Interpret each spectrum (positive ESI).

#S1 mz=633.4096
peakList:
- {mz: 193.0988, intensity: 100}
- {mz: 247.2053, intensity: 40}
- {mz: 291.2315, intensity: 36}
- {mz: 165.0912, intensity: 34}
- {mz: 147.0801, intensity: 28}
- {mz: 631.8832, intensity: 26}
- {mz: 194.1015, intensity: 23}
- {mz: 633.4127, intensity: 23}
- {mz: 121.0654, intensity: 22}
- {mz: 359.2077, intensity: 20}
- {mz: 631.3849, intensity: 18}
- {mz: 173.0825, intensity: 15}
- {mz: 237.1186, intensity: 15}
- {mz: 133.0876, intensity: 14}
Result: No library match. No confident formula. Observed at 454 s.

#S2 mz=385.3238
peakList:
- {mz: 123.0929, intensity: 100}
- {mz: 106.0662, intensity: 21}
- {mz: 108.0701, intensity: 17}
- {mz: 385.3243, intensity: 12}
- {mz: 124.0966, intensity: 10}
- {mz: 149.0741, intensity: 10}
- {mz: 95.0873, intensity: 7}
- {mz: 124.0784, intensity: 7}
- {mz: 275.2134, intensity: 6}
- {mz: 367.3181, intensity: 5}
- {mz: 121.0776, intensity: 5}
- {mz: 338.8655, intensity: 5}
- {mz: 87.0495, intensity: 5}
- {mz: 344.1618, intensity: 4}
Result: Likely formula C25H40N2O ([M+H]+, ion C25H41N2O+). (p = 0.89). Observed at 470 s.
Peak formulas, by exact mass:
  385.3243 C25H41N2O+ precursor
  275.2134 C17H27N2O+
  123.0929 C7H11N2+
  121.0776 C7H9N2+
  106.0662 C7H8N+
  95.0873 C7H11+

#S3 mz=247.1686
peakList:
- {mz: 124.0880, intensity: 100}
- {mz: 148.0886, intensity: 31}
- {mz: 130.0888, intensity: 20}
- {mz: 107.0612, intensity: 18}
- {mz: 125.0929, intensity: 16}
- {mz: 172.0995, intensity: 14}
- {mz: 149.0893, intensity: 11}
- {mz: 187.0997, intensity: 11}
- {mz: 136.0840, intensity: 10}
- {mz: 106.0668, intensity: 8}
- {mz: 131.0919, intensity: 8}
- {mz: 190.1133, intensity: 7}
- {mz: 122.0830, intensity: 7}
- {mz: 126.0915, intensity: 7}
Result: Best ion formula, uncertain: C16H23O2+. (p = 0.82). Observed at 474 s.

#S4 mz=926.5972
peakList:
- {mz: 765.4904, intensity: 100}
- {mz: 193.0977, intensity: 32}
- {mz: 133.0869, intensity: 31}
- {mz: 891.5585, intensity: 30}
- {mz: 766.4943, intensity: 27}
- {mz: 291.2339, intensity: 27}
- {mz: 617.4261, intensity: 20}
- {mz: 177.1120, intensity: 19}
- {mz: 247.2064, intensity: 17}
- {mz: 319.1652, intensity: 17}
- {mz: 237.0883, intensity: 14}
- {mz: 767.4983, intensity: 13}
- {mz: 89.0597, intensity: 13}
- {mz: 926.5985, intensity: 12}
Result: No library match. No confident formula. Losses from the precursor: H2O + NH3 to 891.5585. Small ions: 89.0597 C4H9O2+. Observed at 475 s.

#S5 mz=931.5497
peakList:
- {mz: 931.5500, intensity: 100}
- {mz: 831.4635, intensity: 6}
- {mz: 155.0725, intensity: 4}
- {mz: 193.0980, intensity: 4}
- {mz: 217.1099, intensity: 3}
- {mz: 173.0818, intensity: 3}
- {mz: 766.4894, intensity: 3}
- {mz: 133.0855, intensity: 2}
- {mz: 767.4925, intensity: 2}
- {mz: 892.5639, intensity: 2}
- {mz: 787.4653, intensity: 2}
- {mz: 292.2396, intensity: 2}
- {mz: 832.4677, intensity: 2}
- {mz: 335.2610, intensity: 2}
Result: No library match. No confident formula. Observed at 476 s.

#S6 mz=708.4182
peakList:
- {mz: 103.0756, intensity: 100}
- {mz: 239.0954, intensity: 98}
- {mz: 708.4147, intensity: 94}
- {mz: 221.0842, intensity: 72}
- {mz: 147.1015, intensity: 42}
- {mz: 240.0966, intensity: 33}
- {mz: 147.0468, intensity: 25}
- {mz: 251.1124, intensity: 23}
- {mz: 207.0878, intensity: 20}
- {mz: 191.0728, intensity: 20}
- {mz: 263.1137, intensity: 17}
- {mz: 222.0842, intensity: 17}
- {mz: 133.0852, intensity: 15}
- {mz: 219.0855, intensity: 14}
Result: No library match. No confident formula. Observed at 481 s.

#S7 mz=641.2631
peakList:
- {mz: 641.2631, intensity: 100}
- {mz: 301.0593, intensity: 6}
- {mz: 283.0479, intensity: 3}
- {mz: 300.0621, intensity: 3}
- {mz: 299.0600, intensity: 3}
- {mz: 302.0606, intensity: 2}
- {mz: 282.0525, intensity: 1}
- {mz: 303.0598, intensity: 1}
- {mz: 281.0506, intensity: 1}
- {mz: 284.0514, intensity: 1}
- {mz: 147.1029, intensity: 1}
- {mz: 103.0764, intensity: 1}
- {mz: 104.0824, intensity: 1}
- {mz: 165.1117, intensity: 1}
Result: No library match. Ranked ion formulas (unconfirmed): C27H45O17+ 0.12. Small ions: 104.0824 C3H10N3O+. Observed at 494 s.

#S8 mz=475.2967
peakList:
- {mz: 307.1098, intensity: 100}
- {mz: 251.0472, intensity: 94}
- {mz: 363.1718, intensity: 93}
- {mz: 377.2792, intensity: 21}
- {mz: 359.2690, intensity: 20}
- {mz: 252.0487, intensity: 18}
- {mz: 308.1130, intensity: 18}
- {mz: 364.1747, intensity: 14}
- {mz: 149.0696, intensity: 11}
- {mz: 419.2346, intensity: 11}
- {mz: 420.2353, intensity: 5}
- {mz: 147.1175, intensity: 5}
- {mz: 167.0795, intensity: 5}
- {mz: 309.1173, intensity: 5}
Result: Tentatively bis(2,4-ditert-butylphenyl) hydrogen phosphate, CC(C)(C)c1ccc(OP(=O)(O)Oc2ccc(C(C)(C)C)cc2C(C)(C)C)c(C(C)(C)C)c1 (C28H43O4P, [M+H]+). (p = 0.68). Observed at 494 s.
Possible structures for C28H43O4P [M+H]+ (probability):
  bis(2,4-ditert-butylphenyl) hydrogen phosphate, CC(C)(C)c1ccc(OP(=O)(O)Oc2ccc(C(C)(C)C)cc2C(C)(C)C)c(C(C)(C)C)c1 68%
  something else 32%
Peak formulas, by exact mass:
  419.2346 C24H36O4P+ (C4H8 lost)
  363.1718 C20H28O4P+
  359.2690 C20H40O3P+
  307.1098 C16H20O4P+
  147.1175 C11H15+

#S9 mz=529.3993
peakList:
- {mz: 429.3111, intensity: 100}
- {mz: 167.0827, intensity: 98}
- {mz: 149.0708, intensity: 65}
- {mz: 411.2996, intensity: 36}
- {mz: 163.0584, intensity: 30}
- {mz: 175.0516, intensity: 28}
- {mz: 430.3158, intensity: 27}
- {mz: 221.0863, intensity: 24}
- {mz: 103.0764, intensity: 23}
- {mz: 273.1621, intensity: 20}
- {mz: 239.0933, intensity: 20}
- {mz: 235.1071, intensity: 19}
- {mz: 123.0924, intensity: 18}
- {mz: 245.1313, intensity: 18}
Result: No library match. Ranked ion formulas (unconfirmed): C32H53N2O4+ 0.41. Small ions: 123.0924 C7H11N2+. Observed at 496 s.

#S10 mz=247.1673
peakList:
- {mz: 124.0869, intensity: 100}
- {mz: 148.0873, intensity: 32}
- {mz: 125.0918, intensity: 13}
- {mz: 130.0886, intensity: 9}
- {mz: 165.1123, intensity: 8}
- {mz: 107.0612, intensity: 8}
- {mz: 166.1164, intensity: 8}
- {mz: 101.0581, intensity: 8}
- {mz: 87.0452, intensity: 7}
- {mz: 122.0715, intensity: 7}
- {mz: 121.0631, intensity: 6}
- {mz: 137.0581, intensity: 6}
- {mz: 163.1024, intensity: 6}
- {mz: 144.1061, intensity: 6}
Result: Best ion formula, uncertain: C16H23O2+. (p = 0.54). Observed at 497 s.
Peak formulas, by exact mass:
  137.0581 C8H9O2+
  121.0631 C8H9O+
  101.0581 C5H9O2+
  87.0452 C4H7O2+

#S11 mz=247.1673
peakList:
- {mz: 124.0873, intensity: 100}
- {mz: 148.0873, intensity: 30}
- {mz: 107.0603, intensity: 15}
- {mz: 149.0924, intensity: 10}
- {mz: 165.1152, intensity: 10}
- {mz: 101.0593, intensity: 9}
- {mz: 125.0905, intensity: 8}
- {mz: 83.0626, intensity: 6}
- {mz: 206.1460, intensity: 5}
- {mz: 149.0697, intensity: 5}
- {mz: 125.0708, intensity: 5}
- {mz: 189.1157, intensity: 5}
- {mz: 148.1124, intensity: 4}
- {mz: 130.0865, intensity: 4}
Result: Best ion formula, uncertain: C12H19N6+. (p = 0.74). Observed at 499 s.
Peak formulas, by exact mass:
  189.1157 C10H13N4+ (C2H6N2 lost)
  165.1152 C8H13N4+ (C4H6N2 lost)
  148.0873 C8H10N3+ (C4H9N3 lost)
  124.0873 C6H10N3+
  107.0603 C6H7N2+

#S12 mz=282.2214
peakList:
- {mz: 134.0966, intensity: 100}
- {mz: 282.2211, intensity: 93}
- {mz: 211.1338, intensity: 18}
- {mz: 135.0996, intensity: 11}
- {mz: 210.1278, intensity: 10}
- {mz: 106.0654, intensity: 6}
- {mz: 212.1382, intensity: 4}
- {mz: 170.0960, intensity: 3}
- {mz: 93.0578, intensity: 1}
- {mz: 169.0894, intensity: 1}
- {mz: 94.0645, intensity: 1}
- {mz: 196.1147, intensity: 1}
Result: Tentatively N-phenyl-4-(2,4,4-trimethylpentan-2-yl)aniline, CC(C)(C)CC(C)(C)c1ccc(Nc2ccccc2)cc1 (C20H27N, [M+H]+). Class: Benzene and substituted derivatives. (p = 0.58). Observed at 511 s.
Possible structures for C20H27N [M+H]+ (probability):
  N-phenyl-4-(2,4,4-trimethylpentan-2-yl)aniline, CC(C)(C)CC(C)(C)c1ccc(Nc2ccccc2)cc1 58%
  DBDPA, CC(C)(C)c1ccc(Nc2ccc(C(C)(C)C)cc2)cc1 10%
  4-(2-methylheptan-2-yl)-N-phenylaniline, CCCCCC(C)(C)c1ccc(Nc2ccccc2)cc1 6%
  something else 26%
Peak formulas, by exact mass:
  282.2211 C20H28N+ precursor
  210.1278 C15H16N+ (C5H12 lost)
  134.0966 C9H12N+
  106.0654 C7H8N+

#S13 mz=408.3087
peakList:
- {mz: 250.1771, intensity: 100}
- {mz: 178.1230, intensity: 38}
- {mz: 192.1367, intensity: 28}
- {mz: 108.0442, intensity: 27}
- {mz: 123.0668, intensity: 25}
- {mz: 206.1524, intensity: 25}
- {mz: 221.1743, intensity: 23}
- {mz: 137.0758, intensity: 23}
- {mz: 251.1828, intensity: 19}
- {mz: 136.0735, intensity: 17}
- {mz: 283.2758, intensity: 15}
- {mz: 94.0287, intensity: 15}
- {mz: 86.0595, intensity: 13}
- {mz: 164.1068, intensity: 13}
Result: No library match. No confident formula. Small ions: 86.0595 C4H8NO+. Observed at 520 s.

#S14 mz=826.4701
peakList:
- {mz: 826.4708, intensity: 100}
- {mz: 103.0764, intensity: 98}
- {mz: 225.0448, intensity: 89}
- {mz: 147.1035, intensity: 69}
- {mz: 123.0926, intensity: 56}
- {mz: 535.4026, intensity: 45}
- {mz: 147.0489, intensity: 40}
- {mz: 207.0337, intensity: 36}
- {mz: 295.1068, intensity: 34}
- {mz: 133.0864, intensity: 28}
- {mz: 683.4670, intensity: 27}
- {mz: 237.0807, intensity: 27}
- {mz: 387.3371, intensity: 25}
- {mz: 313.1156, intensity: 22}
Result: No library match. No confident formula. Small ions: 123.0926 C7H11N2+. Observed at 527 s.

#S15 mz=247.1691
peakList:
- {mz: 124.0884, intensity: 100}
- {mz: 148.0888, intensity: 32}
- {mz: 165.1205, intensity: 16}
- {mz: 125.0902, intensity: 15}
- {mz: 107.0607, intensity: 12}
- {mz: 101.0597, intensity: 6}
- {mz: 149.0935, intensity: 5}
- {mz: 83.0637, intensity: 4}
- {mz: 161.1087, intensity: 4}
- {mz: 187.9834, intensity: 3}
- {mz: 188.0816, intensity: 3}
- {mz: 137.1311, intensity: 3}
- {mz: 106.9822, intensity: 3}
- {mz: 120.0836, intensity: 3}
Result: Best ion formula, uncertain: C16H23O2+. (p = 0.54). Observed at 529 s.
Peak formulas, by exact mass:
  101.0597 C5H9O2+

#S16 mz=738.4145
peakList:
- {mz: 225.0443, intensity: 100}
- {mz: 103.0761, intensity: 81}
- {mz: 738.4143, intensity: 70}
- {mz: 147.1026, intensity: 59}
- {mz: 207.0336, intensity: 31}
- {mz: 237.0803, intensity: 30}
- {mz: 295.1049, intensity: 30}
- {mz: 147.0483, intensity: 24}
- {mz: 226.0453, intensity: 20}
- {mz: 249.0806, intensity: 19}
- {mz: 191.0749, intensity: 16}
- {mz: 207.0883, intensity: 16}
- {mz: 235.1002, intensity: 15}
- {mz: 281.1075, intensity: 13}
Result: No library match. No confident formula. Observed at 533 s.

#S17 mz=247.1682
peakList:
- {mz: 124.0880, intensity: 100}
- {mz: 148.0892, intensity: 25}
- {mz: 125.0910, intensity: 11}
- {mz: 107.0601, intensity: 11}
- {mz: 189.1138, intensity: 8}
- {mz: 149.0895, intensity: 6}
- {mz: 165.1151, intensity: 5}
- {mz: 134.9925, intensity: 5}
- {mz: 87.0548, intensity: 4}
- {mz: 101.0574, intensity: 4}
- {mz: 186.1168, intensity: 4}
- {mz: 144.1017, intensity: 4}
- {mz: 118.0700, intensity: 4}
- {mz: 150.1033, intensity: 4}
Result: Best ion formula, uncertain: C12H19N6+. (p = 0.74). Observed at 534 s.
Peak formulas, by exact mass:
  189.1138 C10H13N4+ (C2H6N2 lost)
  165.1151 C8H13N4+ (C4H6N2 lost)
  124.0880 C6H10N3+
  107.0601 C6H7N2+

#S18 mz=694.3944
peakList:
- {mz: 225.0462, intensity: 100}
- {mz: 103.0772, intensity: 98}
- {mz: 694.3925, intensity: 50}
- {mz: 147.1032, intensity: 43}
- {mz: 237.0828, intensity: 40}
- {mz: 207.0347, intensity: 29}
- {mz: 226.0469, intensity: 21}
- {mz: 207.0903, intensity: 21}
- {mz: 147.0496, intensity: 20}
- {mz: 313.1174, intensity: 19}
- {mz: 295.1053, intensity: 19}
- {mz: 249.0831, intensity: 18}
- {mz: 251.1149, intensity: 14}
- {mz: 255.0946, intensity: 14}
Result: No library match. No confident formula. Small ions: 103.0772 C5H11O2+. Observed at 537 s.

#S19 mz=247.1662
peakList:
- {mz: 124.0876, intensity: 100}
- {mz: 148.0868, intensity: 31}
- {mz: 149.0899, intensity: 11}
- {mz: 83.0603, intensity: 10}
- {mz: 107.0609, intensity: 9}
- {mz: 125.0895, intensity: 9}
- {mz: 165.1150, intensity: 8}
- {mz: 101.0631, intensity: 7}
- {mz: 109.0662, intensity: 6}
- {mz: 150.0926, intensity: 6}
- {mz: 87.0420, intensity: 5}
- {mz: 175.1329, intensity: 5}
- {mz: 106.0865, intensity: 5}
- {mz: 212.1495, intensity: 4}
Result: Best ion formula, uncertain: C16H23O2+. This scan alone may not settle the call. (p = 0.78). Observed at 541 s.
Peak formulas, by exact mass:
  109.0662 C7H9O+

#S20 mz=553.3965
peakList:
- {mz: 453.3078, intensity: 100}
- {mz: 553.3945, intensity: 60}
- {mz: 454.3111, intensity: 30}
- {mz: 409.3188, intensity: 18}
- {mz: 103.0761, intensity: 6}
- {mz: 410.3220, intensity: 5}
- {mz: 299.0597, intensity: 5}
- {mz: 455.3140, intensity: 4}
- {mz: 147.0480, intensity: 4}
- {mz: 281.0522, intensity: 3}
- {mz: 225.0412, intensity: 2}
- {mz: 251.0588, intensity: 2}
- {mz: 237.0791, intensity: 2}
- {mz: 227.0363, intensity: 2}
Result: Likely formula C32H54N2O4 ([M+Na]+, ion C32H54N2NaO4+). This ion alone may not settle the call. (p = 0.82). Observed at 542 s.
Peak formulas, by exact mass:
  553.3945 C32H54N2NaO4+ precursor
  453.3078 C26H42N2NaO3+
  103.0761 C5H11O2+

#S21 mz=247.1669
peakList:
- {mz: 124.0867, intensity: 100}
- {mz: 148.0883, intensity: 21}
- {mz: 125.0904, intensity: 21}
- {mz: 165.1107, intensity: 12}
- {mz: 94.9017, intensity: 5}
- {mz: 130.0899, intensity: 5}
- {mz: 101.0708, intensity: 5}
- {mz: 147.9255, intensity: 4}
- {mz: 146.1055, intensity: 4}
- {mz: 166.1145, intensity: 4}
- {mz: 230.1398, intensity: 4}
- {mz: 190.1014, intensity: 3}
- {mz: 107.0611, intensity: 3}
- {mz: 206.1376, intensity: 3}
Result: Best ion formula, uncertain: C16H23O2+. This scan alone may not settle the call. (p = 0.79). Observed at 545 s.

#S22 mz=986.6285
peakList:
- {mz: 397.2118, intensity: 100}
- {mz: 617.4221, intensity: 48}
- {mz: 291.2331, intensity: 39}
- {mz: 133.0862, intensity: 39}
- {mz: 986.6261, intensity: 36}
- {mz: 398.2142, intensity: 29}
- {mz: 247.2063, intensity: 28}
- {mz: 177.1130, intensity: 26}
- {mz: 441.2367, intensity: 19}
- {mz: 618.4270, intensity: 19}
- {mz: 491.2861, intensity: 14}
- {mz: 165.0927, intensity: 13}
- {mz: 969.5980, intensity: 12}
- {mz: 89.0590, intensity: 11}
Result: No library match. No confident formula. Losses from the precursor: NH3 to 969.5980. Small ions: 89.0590 C4H9O2+. Observed at 553 s.

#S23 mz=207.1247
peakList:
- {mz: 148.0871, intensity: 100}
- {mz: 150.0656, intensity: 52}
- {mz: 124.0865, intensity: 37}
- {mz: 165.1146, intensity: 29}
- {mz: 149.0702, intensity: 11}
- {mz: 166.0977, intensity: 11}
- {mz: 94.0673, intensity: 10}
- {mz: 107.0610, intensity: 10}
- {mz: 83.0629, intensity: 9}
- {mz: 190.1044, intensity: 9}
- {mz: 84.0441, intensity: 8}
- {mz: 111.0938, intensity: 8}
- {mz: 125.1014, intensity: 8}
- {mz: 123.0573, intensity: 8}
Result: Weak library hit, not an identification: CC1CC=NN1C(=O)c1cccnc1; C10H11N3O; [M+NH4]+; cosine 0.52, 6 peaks. Ranked ion formulas (unconfirmed): C10H15N4O+ 0.71. If C10H15N4O+: fragment formulas: 166.0977 C8H12N3O+, 165.1146 C8H13N4+, 150.0656 C7H8N3O+, 149.0702 C8H9N2O+, 148.0871 C8H10N3+, 124.0865 C6H10N3+, 123.0573 C6H7N2O+, 107.0610 C6H7N2+, 84.0441 C4H6NO+. Losses from the precursor: C2H2O to 165.1146. Observed at 557 s.

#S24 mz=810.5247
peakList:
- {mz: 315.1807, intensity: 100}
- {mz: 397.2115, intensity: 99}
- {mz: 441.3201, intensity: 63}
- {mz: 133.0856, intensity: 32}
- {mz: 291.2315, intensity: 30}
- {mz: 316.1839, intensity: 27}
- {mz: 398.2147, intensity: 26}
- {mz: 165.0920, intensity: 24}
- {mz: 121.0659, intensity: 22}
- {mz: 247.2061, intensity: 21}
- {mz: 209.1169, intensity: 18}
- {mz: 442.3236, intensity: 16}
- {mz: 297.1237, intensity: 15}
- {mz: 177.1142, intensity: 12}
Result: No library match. No confident formula. Observed at 561 s.

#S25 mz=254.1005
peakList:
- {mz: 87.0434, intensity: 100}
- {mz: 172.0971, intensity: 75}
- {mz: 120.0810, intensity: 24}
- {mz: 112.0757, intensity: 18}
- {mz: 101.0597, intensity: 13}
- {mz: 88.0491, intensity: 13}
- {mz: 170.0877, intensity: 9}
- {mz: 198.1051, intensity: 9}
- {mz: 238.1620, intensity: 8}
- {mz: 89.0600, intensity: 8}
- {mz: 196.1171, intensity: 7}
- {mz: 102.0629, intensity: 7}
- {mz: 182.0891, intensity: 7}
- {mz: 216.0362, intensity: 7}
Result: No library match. Ranked ion formulas (unconfirmed): C12H16NO5+ 0.21. Small ions: 89.0600 C4H9O2+, 87.0434 C4H7O2+. Observed at 564 s.

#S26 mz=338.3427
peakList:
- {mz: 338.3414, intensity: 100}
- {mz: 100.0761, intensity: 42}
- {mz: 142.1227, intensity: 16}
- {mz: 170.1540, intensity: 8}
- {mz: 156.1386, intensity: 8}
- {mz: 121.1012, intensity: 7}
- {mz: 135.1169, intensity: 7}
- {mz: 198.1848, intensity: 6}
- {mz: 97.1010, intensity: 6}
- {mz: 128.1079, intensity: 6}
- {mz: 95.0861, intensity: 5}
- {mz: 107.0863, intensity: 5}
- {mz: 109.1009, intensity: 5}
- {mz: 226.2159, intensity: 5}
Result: Likely formula C22H43NO ([M+H]+, ion C22H44NO+). Class: Fatty Acyls. (p = 0.86). Observed at 570 s.
Peak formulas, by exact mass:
  338.3414 C22H44NO+ precursor
  226.2159 C14H28NO+
  198.1848 C12H24NO+
  170.1540 C10H20NO+
  156.1386 C9H18NO+
  142.1227 C8H16NO+
  135.1169 C10H15+
  128.1079 C7H14NO+
  121.1012 C9H13+
  109.1009 C8H13+
  107.0863 C8H11+
  100.0761 C5H10NO+
  97.1010 C7H13+
  95.0861 C7H11+

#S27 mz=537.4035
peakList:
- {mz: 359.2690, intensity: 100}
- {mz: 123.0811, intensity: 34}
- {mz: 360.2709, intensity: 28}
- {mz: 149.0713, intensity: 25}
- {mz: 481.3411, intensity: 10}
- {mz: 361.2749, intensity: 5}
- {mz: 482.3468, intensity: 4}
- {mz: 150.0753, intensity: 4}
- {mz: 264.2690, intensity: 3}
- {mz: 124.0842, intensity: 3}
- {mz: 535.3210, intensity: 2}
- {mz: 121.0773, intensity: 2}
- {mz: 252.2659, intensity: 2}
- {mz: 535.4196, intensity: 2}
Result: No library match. Ranked ion formulas (unconfirmed): C34H53N2O3+ 0.31. Losses from the precursor: C4H8 to 481.3411. Observed at 571 s.

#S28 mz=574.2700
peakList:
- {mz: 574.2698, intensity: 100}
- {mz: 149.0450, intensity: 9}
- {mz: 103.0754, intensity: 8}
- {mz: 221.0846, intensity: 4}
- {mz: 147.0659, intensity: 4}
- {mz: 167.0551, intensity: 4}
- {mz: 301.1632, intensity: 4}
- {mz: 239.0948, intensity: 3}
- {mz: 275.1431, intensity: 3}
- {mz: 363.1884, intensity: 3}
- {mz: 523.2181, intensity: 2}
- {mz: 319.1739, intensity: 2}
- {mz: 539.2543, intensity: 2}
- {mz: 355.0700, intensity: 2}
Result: Reads as siloxane background ion. (p = 0.95). Observed at 582 s.

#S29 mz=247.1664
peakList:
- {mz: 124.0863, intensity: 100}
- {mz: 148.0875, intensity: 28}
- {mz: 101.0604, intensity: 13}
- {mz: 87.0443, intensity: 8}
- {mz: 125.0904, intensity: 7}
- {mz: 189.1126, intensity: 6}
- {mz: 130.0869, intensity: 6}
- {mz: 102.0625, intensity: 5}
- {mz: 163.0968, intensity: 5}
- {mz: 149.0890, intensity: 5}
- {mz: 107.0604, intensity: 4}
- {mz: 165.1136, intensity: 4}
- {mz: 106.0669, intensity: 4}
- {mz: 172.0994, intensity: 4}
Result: Best ion formula, uncertain: C12H19N6+. This scan alone may not settle the call. (p = 0.73). Observed at 584 s.
Peak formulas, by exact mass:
  189.1126 C10H13N4+ (C2H6N2 lost)
  163.0968 C8H11N4+ (C4H8N2 lost)
  148.0875 C8H10N3+ (C4H9N3 lost)
  124.0863 C6H10N3+
  107.0604 C6H7N2+

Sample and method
Acquired on: maXis
Sample metadata: run type: blank; method: C18 reversed phase, positive mode, LC-MS/MS, maXis Impact
Data set: Swab background analysis of catchall buccal swabs
Keywords: Swab background
MassIVE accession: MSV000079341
